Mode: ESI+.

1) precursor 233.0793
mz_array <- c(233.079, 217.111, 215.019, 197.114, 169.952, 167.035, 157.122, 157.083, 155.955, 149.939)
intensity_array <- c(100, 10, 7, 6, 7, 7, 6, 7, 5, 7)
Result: Tentative composition C11H14NaO4+. RT 302 s.

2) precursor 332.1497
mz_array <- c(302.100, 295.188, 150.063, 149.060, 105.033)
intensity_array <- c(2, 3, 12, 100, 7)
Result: Composition C18H22NO5+; not identified further. A better scan would help confirm this. RT 280 s.
Peak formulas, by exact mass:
  149.060: C9H9O2+
  105.033: C7H5O+

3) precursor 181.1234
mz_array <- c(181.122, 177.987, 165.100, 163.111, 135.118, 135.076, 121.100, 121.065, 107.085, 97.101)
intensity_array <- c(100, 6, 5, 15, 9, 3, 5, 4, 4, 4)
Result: Likely formula C11H16O2 ([M+H]+, ion C11H17O2+). RT 255 s.
Chance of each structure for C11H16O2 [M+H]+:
  39% Dihydroactinidiolide, CC1(C)CCCC2(C)OC(=O)C=C12
  4% 3a,7a-dimethyl-3,5,6,7-tetrahydro-2H-indene-1,4-dione, CC12CCCC(=O)C1(C)CCC2=O
  4% 5-(cyclohepten-1-yl)oxolan-2-one, O=C1CCC(C2=CCCCCC2)O1
  53% none of these
Peak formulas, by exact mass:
  181.122: C11H17O2+ precursor
  163.111: C11H15O+ (loss of H2O)
  135.118: C10H15+ (loss of CH2O2)
  121.065: C8H9O+ (loss of C3H8O)
  107.085: C8H11+ (loss of C3H6O2)
  97.101: C7H13+ (loss of C4H4O2)

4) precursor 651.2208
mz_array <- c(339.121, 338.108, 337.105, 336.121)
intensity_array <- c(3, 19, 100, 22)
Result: [2M+Na]+ of C18H18O5; best candidate, uncertain: Diethylene glycol dibenzoate, O=C(OCCOCCOC(=O)c1ccccc1)c1ccccc1. Another ion of the same compound would help confirm this. RT 336 s.
Peak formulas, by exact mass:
  336.121: C17H20O7+•

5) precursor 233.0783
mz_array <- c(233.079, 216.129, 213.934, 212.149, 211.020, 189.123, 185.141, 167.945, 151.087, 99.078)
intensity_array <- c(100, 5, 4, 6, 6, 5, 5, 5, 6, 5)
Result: Tentative composition C11H14NaO4+. A better scan would help confirm this. RT 357 s.

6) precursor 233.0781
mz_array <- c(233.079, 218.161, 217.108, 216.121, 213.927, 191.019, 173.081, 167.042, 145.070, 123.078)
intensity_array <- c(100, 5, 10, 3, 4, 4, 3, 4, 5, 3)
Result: Tentative composition C11H14NaO4+. Another ion of the same compound would help confirm this. RT 246 s.

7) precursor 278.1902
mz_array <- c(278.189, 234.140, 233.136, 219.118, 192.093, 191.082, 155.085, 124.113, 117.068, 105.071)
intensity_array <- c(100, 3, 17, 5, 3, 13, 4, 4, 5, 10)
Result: Composition C20H24N+; not identified further. RT 277 s.

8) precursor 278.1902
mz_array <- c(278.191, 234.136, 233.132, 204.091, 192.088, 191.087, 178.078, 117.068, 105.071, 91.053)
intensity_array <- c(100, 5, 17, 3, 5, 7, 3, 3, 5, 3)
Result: Composition C20H24N+; not identified further. A better scan would help confirm this. RT 269 s.
Peak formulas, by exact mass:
  278.191: C20H24N+ precursor
  233.132: C18H17+ (loss of C2H7N)
  178.078: C14H10+•
  105.071: C8H9+
  91.053: C7H7+

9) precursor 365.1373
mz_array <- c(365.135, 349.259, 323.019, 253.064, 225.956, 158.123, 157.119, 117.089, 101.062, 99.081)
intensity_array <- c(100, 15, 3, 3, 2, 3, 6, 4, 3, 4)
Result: Small ions: 99.081 C6H11O+. Formula: undetermined. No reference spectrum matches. RT 247 s.

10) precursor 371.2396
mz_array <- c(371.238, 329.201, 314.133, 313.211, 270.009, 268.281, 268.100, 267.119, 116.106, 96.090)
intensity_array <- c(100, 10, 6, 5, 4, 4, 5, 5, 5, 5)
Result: Tentative composition C18H36NaO6+. Another ion of the same compound would help confirm this. RT 321 s.

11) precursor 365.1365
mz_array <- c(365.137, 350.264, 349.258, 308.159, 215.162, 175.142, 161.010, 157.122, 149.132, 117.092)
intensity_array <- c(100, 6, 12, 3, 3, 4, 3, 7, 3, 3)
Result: Small ions: 149.132 C11H17+, 117.092 C6H13O2+. Formula: undetermined. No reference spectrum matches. RT 354 s.

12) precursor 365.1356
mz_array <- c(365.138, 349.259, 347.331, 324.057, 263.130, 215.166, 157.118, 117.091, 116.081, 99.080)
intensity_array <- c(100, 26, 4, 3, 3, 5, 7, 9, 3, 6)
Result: Composition C20H22NaO5+; not identified further. Another ion of the same compound would help confirm this. RT 292 s.

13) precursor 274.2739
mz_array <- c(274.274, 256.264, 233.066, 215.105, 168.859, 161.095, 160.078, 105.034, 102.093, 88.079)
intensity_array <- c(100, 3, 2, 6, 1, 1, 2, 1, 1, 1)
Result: Tentative composition C16H36NO2+. RT 291 s.

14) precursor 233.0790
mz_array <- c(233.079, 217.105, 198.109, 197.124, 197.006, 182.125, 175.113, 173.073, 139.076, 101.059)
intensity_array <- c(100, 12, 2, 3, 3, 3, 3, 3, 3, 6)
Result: Tentative composition C11H14NaO4+. A better scan would help confirm this. RT 303 s.

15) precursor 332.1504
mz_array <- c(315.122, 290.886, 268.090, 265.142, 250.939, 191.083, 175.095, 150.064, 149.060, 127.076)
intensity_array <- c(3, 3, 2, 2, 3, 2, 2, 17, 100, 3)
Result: Tentative composition C18H22NO5+. A better scan would help confirm this. RT 324 s.
Peak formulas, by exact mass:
  149.060: C9H9O2+

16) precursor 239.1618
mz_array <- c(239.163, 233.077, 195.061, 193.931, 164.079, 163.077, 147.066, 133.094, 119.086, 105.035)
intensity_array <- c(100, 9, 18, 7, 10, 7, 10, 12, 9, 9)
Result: Tentative composition C12H24NaO3+. This spectrum alone may not be enough to confirm it. RT 318 s.

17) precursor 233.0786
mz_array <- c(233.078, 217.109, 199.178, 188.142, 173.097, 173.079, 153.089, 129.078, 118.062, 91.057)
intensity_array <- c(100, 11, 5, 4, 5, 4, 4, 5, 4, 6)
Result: Tentative composition C11H14NaO4+. Another ion of the same compound would help confirm this. RT 249 s.

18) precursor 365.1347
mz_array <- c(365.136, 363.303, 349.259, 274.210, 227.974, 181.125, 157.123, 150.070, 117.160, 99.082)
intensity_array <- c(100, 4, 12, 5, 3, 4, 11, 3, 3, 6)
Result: Small ions: 157.123 C9H17O2+, 99.082 C6H11O+. Formula: undetermined. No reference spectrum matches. RT 293 s.

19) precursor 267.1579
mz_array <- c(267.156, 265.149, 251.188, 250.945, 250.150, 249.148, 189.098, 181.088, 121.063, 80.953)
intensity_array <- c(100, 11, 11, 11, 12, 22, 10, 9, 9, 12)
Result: Neutral losses: H2O to 249.148. Formula: undetermined. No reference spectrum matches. RT 299 s.

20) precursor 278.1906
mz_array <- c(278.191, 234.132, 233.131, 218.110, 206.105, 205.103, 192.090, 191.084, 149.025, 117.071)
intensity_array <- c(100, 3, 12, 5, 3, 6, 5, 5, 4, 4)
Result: Composition C20H24N+; not identified further. RT 274 s.

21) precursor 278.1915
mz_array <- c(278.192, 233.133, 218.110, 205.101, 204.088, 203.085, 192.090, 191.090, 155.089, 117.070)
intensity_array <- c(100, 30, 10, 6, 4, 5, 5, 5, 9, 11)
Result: Composition C20H24N+; not identified further. A better scan would help confirm this. RT 272 s.
Peak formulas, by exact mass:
  278.192: C20H24N+ precursor
  233.133: C18H17+ (loss of C2H7N)
  218.110: C17H14+•
  205.101: C16H13+ (loss of C4H11N)
  117.070: C9H9+

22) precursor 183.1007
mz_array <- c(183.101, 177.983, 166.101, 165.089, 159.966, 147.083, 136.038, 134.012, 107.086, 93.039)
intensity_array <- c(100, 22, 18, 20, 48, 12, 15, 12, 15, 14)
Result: Tentative composition C10H15O3+. A better scan would help confirm this. RT 262 s.

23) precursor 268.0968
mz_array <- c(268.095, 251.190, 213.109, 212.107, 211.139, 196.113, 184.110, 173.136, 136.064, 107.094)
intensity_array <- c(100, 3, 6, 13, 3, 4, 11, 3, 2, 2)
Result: Tentative composition C16H14NO3+. RT 288 s.

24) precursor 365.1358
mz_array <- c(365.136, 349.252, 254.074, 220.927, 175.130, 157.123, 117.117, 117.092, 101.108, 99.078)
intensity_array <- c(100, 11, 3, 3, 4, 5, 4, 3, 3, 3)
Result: Small ions: 157.123 C9H17O2+, 101.108 C5H13N2+. Formula: undetermined. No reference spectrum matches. RT 350 s.

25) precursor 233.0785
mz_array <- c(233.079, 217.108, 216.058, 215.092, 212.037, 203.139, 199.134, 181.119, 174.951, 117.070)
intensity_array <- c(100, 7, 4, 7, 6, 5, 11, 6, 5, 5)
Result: Tentative composition C11H14NaO4+. A better scan would help confirm this. RT 298 s.

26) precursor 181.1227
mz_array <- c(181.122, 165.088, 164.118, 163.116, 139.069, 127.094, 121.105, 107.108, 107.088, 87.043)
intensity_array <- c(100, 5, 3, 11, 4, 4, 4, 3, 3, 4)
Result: Likely formula C11H16O2 ([M+H]+, ion C11H17O2+). RT 256 s.

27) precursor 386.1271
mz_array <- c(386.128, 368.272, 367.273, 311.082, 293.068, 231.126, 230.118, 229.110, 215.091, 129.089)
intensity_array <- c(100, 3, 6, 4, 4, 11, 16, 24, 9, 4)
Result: Likely formula C18H19N5O3S ([M+H]+, ion C18H20N5O3S+). RT 299 s.
Chance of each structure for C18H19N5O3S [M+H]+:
  17% COc1ccc(C)c(Nc2nccnc2NS(=O)(=O)c2cccc(N)c2)c1
  4% Nc1ccc(S(=O)(=O)Nc2nc3ccccc3nc2N2CCOCC2)cc1
  79% none of these
Peak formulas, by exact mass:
  386.128: C18H20N5O3S+ precursor
  230.118: C14H16NO2+

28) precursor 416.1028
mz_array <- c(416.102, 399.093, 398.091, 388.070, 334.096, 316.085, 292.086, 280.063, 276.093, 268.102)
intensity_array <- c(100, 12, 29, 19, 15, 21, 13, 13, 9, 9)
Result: Neutral losses: H2O to 398.091, C2H4 to 388.070. Formula: undetermined. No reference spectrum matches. RT 319 s.

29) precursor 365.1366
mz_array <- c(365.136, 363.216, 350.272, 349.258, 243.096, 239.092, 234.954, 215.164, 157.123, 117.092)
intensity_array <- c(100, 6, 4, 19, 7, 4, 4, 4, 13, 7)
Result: Small ions: 117.092 C6H13O2+. Formula: undetermined. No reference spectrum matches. RT 345 s.

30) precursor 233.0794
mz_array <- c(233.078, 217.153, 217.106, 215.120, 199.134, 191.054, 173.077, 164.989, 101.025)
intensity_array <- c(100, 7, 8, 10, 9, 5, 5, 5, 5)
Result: Tentative composition C11H14NaO4+. A better scan would help confirm this. RT 305 s.

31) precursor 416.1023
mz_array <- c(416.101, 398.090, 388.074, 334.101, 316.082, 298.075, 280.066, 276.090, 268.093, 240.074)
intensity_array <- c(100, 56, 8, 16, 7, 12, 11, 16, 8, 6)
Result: Neutral losses: H2O to 398.090. Formula: undetermined. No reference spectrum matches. RT 320 s.

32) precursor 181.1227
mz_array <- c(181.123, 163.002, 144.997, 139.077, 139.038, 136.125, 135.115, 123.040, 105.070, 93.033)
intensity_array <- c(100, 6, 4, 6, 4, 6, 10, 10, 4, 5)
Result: Tentative composition C11H17O2+. RT 257 s.

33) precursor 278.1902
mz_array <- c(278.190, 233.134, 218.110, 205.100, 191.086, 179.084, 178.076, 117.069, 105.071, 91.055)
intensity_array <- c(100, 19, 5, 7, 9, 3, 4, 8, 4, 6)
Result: Composition C20H24N+; not identified further. A better scan would help confirm this. RT 268 s.
Peak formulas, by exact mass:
  278.190: C20H24N+ precursor
  233.134: C18H17+ (loss of C2H7N)
  218.110: C17H14+•
  205.100: C16H13+ (loss of C4H11N)
  191.086: C15H11+ (loss of C5H13N)
  117.069: C9H9+
  91.055: C7H7+

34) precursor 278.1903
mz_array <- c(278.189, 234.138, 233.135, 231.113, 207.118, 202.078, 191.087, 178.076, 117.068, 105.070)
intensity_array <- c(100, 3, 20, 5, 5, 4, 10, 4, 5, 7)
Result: Composition C20H24N+; not identified further. A better scan would help confirm this. RT 276 s.

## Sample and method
Instrument: maXis
Preparation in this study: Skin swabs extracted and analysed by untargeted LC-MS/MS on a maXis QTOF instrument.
Run type: pooled QC
Dataset: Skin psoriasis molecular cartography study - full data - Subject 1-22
